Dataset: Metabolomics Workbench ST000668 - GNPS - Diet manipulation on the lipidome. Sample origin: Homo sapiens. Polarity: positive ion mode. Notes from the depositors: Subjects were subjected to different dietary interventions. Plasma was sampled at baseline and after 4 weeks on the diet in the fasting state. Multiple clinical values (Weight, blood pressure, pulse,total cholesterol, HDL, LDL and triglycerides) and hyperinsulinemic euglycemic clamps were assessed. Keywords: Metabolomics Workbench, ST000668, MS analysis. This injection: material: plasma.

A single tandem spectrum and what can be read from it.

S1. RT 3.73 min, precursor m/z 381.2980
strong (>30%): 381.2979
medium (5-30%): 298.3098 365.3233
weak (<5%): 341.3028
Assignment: Composition C21H42NaO4+; not identified further. Another ion of the same compound would help confirm this.
